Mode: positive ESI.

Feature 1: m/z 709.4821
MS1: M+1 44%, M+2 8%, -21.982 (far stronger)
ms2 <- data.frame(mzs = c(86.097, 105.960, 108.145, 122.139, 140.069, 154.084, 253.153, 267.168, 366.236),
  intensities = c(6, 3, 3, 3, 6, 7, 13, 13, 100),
  label = c("C5H12N+", NA, NA, NA, "C5H11NNaO2+", "C6H13NNaO2+", NA, "C12H24N2NaO3+", "C17H33N3NaO4+"))
Tentative composition C34H66N6NaO8+. Retention 2.1 min. Energy setting: 50.

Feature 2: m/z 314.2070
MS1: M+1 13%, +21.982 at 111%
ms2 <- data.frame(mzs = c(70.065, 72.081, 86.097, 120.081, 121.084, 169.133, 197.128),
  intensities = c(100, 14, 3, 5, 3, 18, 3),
  label = c("C4H8N+", "C4H10N+", NA, "C8H10N+", NA, "C9H17N2O+", NA))
[M+H]+ of C15H27N3O4; a weak lead is Pro-Val-Val, CC(C)C(NC(=O)C(NC(=O)C1CCCN1)C(C)C)C(=O)O or something close to it. Retention 2.1 min. Energy setting: 50.
Possible structures for C15H27N3O4 [M+H]+ (probability): Pro-Val-Val, CC(C)C(NC(=O)C(NC(=O)C1CCCN1)C(C)C)C(=O)O: 0.67; none of these: 0.33

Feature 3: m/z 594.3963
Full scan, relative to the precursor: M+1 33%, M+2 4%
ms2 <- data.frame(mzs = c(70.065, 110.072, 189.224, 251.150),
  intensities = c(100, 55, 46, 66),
  label = c("C4H8N+", NA, NA, "C12H19N4O2+"))
Tentative composition C29H52N7O6+. This scan alone may not settle the call. Retention 2.1 min. Energy setting: 50.

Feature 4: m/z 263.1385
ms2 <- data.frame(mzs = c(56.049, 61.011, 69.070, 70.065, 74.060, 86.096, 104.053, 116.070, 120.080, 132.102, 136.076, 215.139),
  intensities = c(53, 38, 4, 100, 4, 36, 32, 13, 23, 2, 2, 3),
  label = c("C3H6N+", NA, "C5H9+", "C4H8N+", NA, "C5H12N+", NA, "C5H10NO2+", "C8H10N+", NA, NA, NA))
Tentative composition C14H19N2O3+. May be an in-source fragment. The spectrum may be mixed. Retention 2.1 min. Energy setting: 50.

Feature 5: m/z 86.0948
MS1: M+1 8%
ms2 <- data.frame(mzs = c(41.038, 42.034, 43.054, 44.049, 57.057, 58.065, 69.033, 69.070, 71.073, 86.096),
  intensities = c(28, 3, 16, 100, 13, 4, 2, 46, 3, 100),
  label = c("C3H5+ loss of C2H7N", NA, "C3H7+ loss of C2H5N", "C2H6N+ loss of C3H6", NA, NA, NA, "C5H9+ loss of NH3", NA, "C5H12N+ (precursor)"))
C5H12N+; most likely C5H11N as [M+H]+. No structure assigned. Retention 2.1 min. Energy setting: 50.
Possible structures for C5H11N [M+H]+ (probability): Piperidine, C1CCNCC1: 0.11; none of these: 0.89

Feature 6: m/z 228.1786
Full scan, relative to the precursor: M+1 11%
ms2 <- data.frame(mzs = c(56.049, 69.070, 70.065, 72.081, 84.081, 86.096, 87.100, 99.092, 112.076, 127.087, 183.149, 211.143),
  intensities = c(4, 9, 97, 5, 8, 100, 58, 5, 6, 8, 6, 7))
Ion formula C12H23N2O2+; adduct and structure open. What was isolated is the M+1 isotope of that ion. Retention 2.1 min. Energy setting: 50.

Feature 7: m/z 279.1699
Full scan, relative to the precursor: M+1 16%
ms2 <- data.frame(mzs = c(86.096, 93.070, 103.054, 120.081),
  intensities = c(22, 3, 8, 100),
  label = c("C5H12N+", NA, "C8H7+", "C8H10N+"))
[M+H]+ of C15H22N2O3; a weak lead is 2-[[(2S)-2-amino-3-phenylpropanoyl]amino]hexanoic acid, CCCCC(NC(=O)C(N)Cc1ccccc1)C(=O)O or something close to it. Class: Carboxylic acids and derivatives. Retention 2.1 min. Energy setting: 50.

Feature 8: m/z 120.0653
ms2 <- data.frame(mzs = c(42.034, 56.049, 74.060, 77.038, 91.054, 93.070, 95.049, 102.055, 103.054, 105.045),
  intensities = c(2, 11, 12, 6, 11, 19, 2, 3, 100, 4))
Ion formula C4H10NO3+; adduct and structure open. The spectrum may be mixed. Retention 2.2 min. Energy setting: 50.

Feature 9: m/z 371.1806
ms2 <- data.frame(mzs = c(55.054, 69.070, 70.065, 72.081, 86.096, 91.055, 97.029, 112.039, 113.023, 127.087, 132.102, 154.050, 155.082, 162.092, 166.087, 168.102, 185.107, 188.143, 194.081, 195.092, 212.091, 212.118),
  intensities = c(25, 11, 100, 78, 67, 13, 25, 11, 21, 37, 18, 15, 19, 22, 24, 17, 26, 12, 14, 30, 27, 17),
  label = c("C4H7+", "C5H9+", "C4H8N+", "C4H10N+", "C5H12N+", "C7H7+", "C5H5O2+", "C5H6NO2+", "C5H5O3+", "C6H11N2O+", "C6H14NO2+", "C7H8NO3+", "C7H11N2O2+", "C10H12NO+", "C9H12NO2+", "C9H14NO2+", "C12H13N2+", "C13H18N+", "C10H12NO3+", "C13H11N2+", "C10H14NO4+", NA))
Tentative composition C17H27N2O7+. Retention 2.1 min. Energy setting: 50.

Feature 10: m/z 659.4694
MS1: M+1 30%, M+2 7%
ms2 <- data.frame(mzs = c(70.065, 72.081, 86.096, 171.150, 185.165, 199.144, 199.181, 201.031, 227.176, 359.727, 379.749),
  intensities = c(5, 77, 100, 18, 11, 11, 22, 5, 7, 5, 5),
  label = c("C4H8N+", "C4H10N+", "C5H12N+", "C9H19N2O+", "C10H21N2O+", "C10H19N2O2+", "C11H23N2O+", NA, NA, NA, NA))
Tentative composition C32H63N6O8+. Retention 2.1 min. Energy setting: 50.
Possible structures for C16H31N3O4 [2M+H]+ (probability): Val-Leu-Val, CC(C)CC(NC(=O)C(N)C(C)C)C(=O)NC(C(=O)O)C(C)C: 0.18; Val-Val-Ile, CCC(C)C(NC(=O)C(NC(=O)C(N)C(C)C)C(C)C)C(=O)O: 0.08; Val-Ile-Val, CCC(C)C(NC(=O)C(N)C(C)C)C(=O)NC(C(=O)O)C(C)C: 0.05; Val-Val-Leu, CC(C)CC(NC(=O)C(NC(=O)C(N)C(C)C)C(C)C)C(=O)O: 0.04; none of these: 0.65

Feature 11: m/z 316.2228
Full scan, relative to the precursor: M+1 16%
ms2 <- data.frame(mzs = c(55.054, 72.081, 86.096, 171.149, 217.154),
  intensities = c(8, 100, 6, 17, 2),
  label = c("C4H7+", "C4H10N+", "C5H12N+", "C9H19N2O+", NA))
[M+H]+ of C15H29N3O4; probably CC(C)C(N)C(=O)NC(C(=O)NC(C(=O)O)C(C)C)C(C)C or a near isomer. Retention 2.2 min. Energy setting: 50.
Possible structures for C15H29N3O4 [M+H]+ (probability): CC(C)C(N)C(=O)NC(C(=O)NC(C(=O)O)C(C)C)C(C)C: 0.77; none of these: 0.23

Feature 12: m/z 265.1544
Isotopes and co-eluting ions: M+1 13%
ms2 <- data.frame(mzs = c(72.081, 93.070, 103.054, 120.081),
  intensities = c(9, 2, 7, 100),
  label = c("C4H10N+", NA, "C8H7+", "C8H10N+"))
[M+H]+ of C14H20N2O3; probably Phenylalanylvaline, CC(C)C(NC(=O)C(N)Cc1ccccc1)C(=O)O or a near isomer. Class: Carboxylic acids and derivatives. Retention 2.2 min. Energy setting: 50.
Possible structures for C14H20N2O3 [M+H]+ (probability): Phenylalanylvaline, CC(C)C(NC(=O)C(N)Cc1ccccc1)C(=O)O: 0.79; none of these: 0.21

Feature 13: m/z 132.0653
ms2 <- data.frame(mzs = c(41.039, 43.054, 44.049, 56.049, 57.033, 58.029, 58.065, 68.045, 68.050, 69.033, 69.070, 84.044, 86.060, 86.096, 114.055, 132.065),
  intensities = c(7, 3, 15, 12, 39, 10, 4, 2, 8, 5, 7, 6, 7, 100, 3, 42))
Ion formula C5H10NO3+; adduct and structure open. The spectrum may be mixed. Retention 2.2 min. Energy setting: 50.

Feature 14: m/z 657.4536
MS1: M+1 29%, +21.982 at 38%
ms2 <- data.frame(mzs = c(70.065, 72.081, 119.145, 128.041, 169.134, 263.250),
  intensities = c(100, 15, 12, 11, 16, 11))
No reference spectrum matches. Formula: undetermined. Small ions: 169.134 C9H17N2O+, 72.081 C4H10N+, 70.065 C4H8N+. Possible markers: 70.065 (proline immonium). Retention 2.1 min. Energy setting: 50.

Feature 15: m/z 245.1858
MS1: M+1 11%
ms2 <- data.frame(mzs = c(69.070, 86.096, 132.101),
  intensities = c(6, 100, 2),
  label = c("C5H9+", "C5H12N+", NA))
[M+H]+ of C12H24N2O3; a weak lead is H-Leu-Ile-OH, CCC(C)C(NC(=O)C(N)CC(C)C)C(=O)O or something close to it. Retention 2.2 min. Energy setting: 50.
Possible structures for C12H24N2O3 [M+H]+ (probability): Isoleucylisoleucine, CCC(C)C(N)C(=O)NC(C(=O)O)C(C)CC: 0.06; Leucylleucine, CC(C)CC(N)C(=O)NC(CC(C)C)C(=O)O: 0.05; H-Leu-Ile-OH, CCC(C)C(NC(=O)C(N)CC(C)C)C(=O)O: 0.05; H-Ile-Leu-OH, CCC(C)C(N)C(=O)NC(CC(C)C)C(=O)O: 0.04; none of these: 0.80

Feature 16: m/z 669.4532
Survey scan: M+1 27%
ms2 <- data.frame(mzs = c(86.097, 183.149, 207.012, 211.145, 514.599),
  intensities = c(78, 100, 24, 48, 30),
  label = c("C5H12N+", "C10H19N2O+", "C4H5N3O7+•", NA, NA))
Tentative composition C33H61N6O8+. This scan alone may not settle the call. Retention 2.1 min. Energy setting: 50.

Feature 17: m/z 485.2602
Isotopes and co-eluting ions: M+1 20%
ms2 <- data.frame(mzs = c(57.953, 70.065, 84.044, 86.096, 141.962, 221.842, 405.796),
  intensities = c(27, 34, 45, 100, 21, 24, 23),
  label = c(NA, "C4H8N+", "C4H6NO+", "C5H12N+", NA, NA, NA))
C22H37N4O8+; most likely C22H36N4O8 as [M+H]+. No structure assigned. This scan alone may not settle the call. Retention 2.1 min. Energy setting: 50.

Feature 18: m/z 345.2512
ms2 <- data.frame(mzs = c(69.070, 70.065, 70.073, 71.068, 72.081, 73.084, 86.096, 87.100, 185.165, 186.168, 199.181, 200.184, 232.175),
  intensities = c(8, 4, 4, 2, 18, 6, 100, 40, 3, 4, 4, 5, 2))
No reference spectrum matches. Formula: undetermined. Small ions: 86.096 C5H12N+, 72.081 C4H10N+, 69.070 C5H9+. Possible markers: 86.096 (leucine or isoleucine immonium). The spectrum may be mixed. Retention 2.2 min. Energy setting: 50.

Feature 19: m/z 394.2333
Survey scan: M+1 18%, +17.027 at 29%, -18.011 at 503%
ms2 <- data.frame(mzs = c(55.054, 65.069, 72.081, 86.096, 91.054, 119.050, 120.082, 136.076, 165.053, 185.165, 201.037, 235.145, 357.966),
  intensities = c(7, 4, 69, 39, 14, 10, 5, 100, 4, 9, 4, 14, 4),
  label = c("C4H7+", NA, "C4H10N+", "C5H12N+", "C7H7+", "C8H7O+", "C8H10N+", "C8H10NO+", NA, "C10H21N2O+", NA, NA, NA))
[M+H]+ of C20H31N3O5; a weak lead is Tyr-Val-Leu, CC(C)CC(NC(=O)C(NC(=O)C(N)Cc1ccc(O)cc1)C(C)C)C(=O)O or something close to it. Retention 2.1 min. Energy setting: 50.
Possible structures for C20H31N3O5 [M+H]+ (probability): Tyr-Val-Leu, CC(C)CC(NC(=O)C(NC(=O)C(N)Cc1ccc(O)cc1)C(C)C)C(=O)O: 0.25; Tyr-Val-Ile, CCC(C)C(NC(=O)C(NC(=O)C(N)Cc1ccc(O)cc1)C(C)C)C(=O)O: 0.07; none of these: 0.68

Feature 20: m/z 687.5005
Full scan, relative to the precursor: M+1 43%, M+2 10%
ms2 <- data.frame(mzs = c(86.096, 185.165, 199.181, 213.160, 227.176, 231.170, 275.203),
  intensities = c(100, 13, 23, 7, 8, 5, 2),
  label = c("C5H12N+", "C10H21N2O+", "C11H23N2O+", "C11H21N2O2+", "C12H23N2O2+", "C11H23N2O3+", NA))
Tentative composition C34H67N6O8+. Retention 2.2 min. Energy setting: 50.
Possible structures for C17H33N3O4 [2M+H]+ (probability): Leu-Leu-Val, CC(C)CC(N)C(=O)NC(CC(C)C)C(=O)NC(C(=O)O)C(C)C: 0.10; Leu-Ile-Val, CCC(C)C(NC(=O)C(N)CC(C)C)C(=O)NC(C(=O)O)C(C)C: 0.03; Ile-Leu-Val, CCC(C)C(N)C(=O)NC(CC(C)C)C(=O)NC(C(=O)O)C(C)C: 0.03; none of these: 0.84

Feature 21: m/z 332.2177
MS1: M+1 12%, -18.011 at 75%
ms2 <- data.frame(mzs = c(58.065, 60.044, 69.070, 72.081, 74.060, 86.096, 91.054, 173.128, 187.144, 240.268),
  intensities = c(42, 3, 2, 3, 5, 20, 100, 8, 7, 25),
  label = c("C3H8N+", NA, NA, NA, "C3H8NO+", "C5H12N+", "C7H7+", "C8H17N2O2+", "C9H19N2O2+", NA))
C15H30N3O5+; most likely C15H29N3O5 as [M+H]+. No structure assigned. This scan alone may not settle the call. Retention 2.2 min. Energy setting: 50.
Possible structures for C15H29N3O5 [M+H]+ (probability): Ile-Thr-Val, CCC(C)C(N)C(=O)NC(C(=O)NC(C(=O)O)C(C)C)C(C)O: 0.45; Leu-Thr-Val, CC(C)CC(N)C(=O)NC(C(=O)NC(C(=O)O)C(C)C)C(C)O: 0.07; none of these: 0.48

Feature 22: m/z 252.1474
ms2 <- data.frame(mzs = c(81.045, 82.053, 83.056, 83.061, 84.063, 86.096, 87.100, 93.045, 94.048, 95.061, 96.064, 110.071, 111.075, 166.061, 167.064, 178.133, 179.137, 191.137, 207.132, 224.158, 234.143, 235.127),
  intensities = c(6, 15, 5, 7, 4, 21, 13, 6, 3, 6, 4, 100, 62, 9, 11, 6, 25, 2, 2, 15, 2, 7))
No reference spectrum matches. Formula: undetermined. Small ions: 110.071 C5H8N3+, 95.061 C5H7N2+, 93.045 C5H5N2+, 86.096 C5H12N+, 81.045 C4H5N2+. Possible markers: 110.071 (histidine immonium), 86.096 (leucine or isoleucine immonium). The spectrum may be mixed. Retention 2.1 min. Energy setting: 50.

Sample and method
Organism: Escherichia coli
Acquired on: Thermo Orbitrap Exploris 240
Time: 0 h
Material: culture supernatant
Strain: clinical isolate
Dose: 4x MIC
Project: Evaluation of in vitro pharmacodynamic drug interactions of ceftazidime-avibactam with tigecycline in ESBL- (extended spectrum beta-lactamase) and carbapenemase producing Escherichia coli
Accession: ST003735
